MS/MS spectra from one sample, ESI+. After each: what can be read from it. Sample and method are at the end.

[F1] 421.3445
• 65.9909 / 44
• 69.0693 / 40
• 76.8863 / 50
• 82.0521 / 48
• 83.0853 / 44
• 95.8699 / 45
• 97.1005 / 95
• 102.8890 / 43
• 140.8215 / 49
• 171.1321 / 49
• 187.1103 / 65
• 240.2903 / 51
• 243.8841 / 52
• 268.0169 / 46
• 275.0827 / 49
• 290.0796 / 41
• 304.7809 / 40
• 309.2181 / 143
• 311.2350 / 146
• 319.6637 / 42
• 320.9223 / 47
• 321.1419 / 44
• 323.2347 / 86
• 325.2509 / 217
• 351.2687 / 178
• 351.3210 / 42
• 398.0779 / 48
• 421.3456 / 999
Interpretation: Best ion formula, uncertain: C30H45O+. Retention 23.6 min.

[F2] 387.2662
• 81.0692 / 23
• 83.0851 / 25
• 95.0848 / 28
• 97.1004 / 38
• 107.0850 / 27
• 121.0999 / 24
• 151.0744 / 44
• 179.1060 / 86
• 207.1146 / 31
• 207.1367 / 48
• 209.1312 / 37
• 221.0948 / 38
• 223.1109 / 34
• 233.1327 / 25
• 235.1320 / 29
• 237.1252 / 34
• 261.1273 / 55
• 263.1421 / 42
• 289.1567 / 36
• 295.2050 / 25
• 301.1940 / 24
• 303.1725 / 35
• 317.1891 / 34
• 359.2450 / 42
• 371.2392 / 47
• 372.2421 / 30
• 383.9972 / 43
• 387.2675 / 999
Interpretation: By mass alone: 107.0850 C8H11+, 97.1004 C7H13+, 95.0848 C7H11+, 83.0851 C6H11+, 81.0692 C6H9+. No confident formula. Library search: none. Retention 21.7 min.

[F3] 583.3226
• 52.9397 / 46
• 57.0697 / 45 (C4H9+)
• 71.0851 / 156 (C5H11+)
• 109.1009 / 61 (C8H13+)
• 123.0802 / 75 (C8H11O+)
• 131.0698 / 45 (C6H11O3+)
• 133.1006 / 41 (C10H13+)
• 135.1164 / 72 (C10H15+)
• 141.0908 / 80 (C8H13O2+)
• 149.0228 / 750 (C8H5O3+)
• 151.1120 / 71 (C10H15O+)
• 158.0656 / 49
• 159.1170 / 46 (C12H15+)
• 168.7896 / 41
• 193.0489 / 999 (C10H9O4+)
• 251.2542 / 41
• 256.2325 / 69
• 278.7530 / 40
• 289.0864 / 43
• 292.8911 / 68
• 373.0570 / 42
• 513.5248 / 43
• 553.3359 / 44
Interpretation: Likely formula C34H46O8 ([M+H]+, ion C34H47O8+). Likely class: Benzene and substituted derivatives. Retention 21.7 min.
Candidates for C34H46O8 [M+H]+, with the chance of each: CCCCC(CC)COC(=O)c1ccccc1C(=O)OCCOC(=O)c1ccccc1C(=O)OCC(CC)CCCC, p=0.20; something else, p=0.80

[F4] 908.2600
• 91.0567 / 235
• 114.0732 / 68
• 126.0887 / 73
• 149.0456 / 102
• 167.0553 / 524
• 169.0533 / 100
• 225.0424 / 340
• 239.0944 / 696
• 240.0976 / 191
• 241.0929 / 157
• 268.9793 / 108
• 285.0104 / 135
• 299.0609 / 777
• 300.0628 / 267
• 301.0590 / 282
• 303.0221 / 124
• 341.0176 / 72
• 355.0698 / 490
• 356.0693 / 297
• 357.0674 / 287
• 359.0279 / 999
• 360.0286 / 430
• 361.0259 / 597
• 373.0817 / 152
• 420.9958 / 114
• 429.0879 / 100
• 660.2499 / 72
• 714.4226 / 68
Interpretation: Likely siloxane background ion. Retention 23.7 min.

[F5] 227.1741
• 96.0803 / 20 (C6H10N+)
• 100.1116 / 140 (C6H14N+)
• 114.0908 / 25 (C6H12NO+)
• 209.1643 / 234 (C12H21N2O+ loss of H2O)
• 221.9040 / 16
• 227.1748 / 999 (C12H23N2O2+ (precursor))
Interpretation: [M+H]+ of C12H22N2O2; best candidate, uncertain: 1,8-diazacyclotetradecane-2,7-dione, O=C1CCCCC(=O)NCCCCCCN1. Retention 25.5 min.
Candidates for C12H22N2O2 [M+H]+, with the chance of each: 1,8-diazacyclotetradecane-2,7-dione, O=C1CCCCC(=O)NCCCCCCN1, p=0.61; something else, p=0.39

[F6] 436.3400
• 59.9648 / 51
• 68.0319 / 58
• 71.0851 / 105 (C5H11+)
• 98.9832 / 51
• 132.9641 / 49
• 149.0230 / 999 (C8H5O3+)
• 167.0329 / 168 (C8H7O4+)
• 388.7643 / 90
• 406.5016 / 61
Interpretation: Likely formula C26H42O4 ([M+NH4]+, ion C26H46NO4+). Likely class: Benzene and substituted derivatives. Retention 26.3 min.
Candidates for C26H42O4 [M+NH4]+, with the chance of each: Dinonyl phthalate, CCCCCCCCCOC(=O)c1ccccc1C(=O)OCCCCCCCCC, p=0.11; Octyl decyl phthalate, CCCCCCCCCCOC(=O)c1ccccc1C(=O)OCCCCCCCC, p=0.05; 1-O-heptyl 2-O-undecyl benzene-1,2-dicarboxylate, CCCCCCCCCCCOC(=O)c1ccccc1C(=O)OCCCCCCC, p=0.04; bis(2-ethylheptyl) benzene-1,2-dicarboxylate, CCCCCC(CC)COC(=O)c1ccccc1C(=O)OCC(CC)CCCCC, p=0.03; something else, p=0.77

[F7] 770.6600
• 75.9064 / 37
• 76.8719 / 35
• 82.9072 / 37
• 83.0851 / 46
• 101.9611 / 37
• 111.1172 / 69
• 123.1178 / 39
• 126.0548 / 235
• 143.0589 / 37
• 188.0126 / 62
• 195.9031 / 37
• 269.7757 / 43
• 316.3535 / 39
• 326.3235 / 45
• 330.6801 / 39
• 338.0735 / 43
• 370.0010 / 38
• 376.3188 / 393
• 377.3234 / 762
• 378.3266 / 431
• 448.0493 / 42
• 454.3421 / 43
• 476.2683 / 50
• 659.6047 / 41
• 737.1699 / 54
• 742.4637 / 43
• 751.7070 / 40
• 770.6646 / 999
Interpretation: By mass alone: 126.0548 C6H8NO2+, 83.0851 C6H11+. No confident formula. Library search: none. Retention 23.1 min.

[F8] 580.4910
• 90.0545 / 999 (C3H8NO2+)
• 95.0853 / 83 (C7H11+)
• 97.1009 / 49 (C7H13+)
• 109.1013 / 63 (C8H13+)
• 121.1009 / 75 (C9H13+)
• 135.1167 / 115 (C10H15+)
• 149.0958 / 150 (C10H13O+)
• 163.1475 / 84 (C12H19+)
• 191.1071 / 99
• 201.1631 / 100 (C15H21+)
• 229.1584 / 278 (C16H21O+)
• 233.2257 / 96 (C17H29+)
• 247.1678 / 268 (C16H23O2+)
• 251.2371 / 106 (C17H31O+)
• 255.2307 / 78 (C16H31O2+)
• 257.1525 / 91 (C17H21O2+)
• 275.1633 / 358 (C17H23O3+)
• 293.1750 / 120
• 324.2859 / 69
• 326.2682 / 143 (C19H36NO3+)
• 327.0783 / 231
• 328.0827 / 145
• 340.2832 / 462 (C20H38NO3+)
• 358.2945 / 51 (C20H40NO4+)
• 454.2207 / 198
• 517.4589 / 182 (C34H61O3+ loss of CH5NO2)
• 537.4028 / 46
• 573.7824 / 48
Interpretation: Best ion formula, uncertain: C35H66NO5+. Retention 24.0 min.

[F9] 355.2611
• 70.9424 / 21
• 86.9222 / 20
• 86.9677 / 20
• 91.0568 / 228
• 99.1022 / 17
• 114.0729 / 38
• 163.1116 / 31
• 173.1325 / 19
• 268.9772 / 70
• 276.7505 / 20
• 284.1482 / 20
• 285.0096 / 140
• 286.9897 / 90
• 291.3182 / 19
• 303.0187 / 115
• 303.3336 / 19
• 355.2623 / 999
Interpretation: By mass alone: 173.1325 C13H17+, 163.1116 C11H15O+. No confident formula. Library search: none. Retention 22.1 min.

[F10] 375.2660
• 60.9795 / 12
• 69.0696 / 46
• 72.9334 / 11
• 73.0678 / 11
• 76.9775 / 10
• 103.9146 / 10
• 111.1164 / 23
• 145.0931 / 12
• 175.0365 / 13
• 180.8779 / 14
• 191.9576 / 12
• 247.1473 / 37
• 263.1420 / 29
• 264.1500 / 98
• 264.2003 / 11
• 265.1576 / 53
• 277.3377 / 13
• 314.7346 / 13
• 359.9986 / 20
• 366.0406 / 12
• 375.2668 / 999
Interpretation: By mass alone: 111.1164 C8H15+, 69.0696 C5H9+. Ranked ion formulas (unconfirmed): C27H35O+ 0.39. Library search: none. Retention 22.1 min.

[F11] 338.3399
• 53.0636 / 7
• 58.0108 / 7
• 61.0708 / 7
• 63.0356 / 9
• 80.1129 / 7
• 86.0600 / 10 (C4H8NO+)
• 97.1011 / 18 (C7H13+)
• 100.0752 / 14 (C5H10NO+)
• 109.1008 / 15 (C8H13+)
• 111.1164 / 8 (C8H15+)
• 128.1070 / 9 (C7H14NO+)
• 157.0715 / 9
• 183.9173 / 8
• 194.8022 / 10
• 239.8817 / 8
• 246.7819 / 12
• 303.3044 / 30 (C22H39+ loss of H2O + NH3)
• 321.1681 / 14
• 321.3149 / 17 (C22H41O+ loss of NH3)
• 325.9451 / 8
• 327.0250 / 9
• 338.3409 / 999 (C22H44NO+ (precursor))
Interpretation: A weak lead: FA 22:1 amide, C22H43NO, [M+H]+. Retention 22.3 min.

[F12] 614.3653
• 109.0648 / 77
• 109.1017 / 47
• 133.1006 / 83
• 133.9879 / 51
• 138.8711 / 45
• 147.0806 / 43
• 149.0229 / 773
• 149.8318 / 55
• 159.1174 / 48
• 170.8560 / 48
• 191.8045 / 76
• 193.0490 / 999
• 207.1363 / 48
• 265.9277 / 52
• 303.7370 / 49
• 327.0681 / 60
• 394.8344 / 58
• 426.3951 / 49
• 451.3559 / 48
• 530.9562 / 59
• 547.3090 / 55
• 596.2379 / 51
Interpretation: By mass alone: 133.1006 C10H13+, 109.0648 C7H9O+. No confident formula. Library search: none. Retention 21.7 min.

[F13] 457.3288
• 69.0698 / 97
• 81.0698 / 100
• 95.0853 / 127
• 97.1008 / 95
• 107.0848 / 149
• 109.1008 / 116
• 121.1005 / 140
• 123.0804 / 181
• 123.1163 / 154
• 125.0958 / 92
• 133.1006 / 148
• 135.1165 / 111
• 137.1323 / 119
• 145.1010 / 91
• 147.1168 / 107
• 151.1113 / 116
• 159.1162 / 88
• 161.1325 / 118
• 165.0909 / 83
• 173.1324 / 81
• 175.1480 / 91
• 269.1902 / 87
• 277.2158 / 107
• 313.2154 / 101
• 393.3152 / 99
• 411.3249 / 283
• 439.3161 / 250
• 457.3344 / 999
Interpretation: Precursor loses CH2O2 to 411.3249, CH2O2 + H2O to 393.3152. By mass alone: 173.1324 C13H17+, 165.0909 C10H13O2+, 161.1325 C12H17+, 159.1162 C12H15+, 151.1113 C10H15O+, 147.1168 C11H15+, 145.1010 C11H13+, 137.1323 C10H17+, 135.1165 C10H15+, 133.1006 C10H13+, 125.0958 C8H13O+, 123.1163 C9H15+, 123.0804 C8H11O+, 121.1005 C9H13+, 109.1008 C8H13+, 107.0848 C8H11+, 97.1008 C7H13+, 95.0853 C7H11+, 81.0698 C6H9+, 69.0698 C5H9+. No confident formula. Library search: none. Retention 21.1 min.

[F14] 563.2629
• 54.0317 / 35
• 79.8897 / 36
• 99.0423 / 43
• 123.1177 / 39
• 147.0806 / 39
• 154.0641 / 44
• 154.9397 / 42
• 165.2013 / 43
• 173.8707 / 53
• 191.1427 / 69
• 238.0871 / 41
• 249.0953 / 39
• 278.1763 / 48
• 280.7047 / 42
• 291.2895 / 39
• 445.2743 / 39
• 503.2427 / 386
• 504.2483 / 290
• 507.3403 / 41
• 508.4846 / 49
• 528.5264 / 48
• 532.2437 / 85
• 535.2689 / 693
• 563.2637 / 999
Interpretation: Precursor loses CO to 535.2689, C2H4O2 to 503.2427. No confident formula. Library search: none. Retention 21.9 min.

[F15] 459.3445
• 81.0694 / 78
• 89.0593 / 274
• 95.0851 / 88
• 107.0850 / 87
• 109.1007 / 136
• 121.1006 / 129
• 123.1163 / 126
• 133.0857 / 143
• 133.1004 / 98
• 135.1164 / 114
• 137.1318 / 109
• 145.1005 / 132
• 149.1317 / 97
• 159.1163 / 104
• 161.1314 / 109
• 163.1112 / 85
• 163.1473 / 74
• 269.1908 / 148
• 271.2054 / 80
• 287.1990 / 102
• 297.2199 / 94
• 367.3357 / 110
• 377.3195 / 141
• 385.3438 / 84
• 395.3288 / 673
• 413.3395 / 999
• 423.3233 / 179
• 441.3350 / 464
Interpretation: Precursor loses H2O to 441.3350, 2 H2O to 423.3233, CH2O2 to 413.3395, CH2O2 + H2O to 395.3288. By mass alone: 163.1473 C12H19+, 163.1112 C11H15O+, 161.1314 C12H17+, 159.1163 C12H15+, 149.1317 C11H17+, 145.1005 C11H13+, 137.1318 C10H17+, 135.1164 C10H15+, 133.1004 C10H13+, 133.0857 C6H13O3+, 123.1163 C9H15+, 121.1006 C9H13+, 109.1007 C8H13+, 107.0850 C8H11+, 95.0851 C7H11+, 89.0593 C4H9O2+, 81.0694 C6H9+. No confident formula. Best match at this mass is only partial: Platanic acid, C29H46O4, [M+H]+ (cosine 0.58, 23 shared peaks). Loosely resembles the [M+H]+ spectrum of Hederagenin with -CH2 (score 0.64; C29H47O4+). Retention 21.5 min.

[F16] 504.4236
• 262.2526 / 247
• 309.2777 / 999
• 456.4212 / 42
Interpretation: Ranked ion formulas (unconfirmed): C28H58NO6+ 0.13. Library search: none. Retention 22.0 min.

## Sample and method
Source given for the study: environmental samples
Acquired on: LTQ Orbitrap Elite
Extract: solid phase extraction, PPL 200 mg
Material: bulk seawater dissolved organic matter
Data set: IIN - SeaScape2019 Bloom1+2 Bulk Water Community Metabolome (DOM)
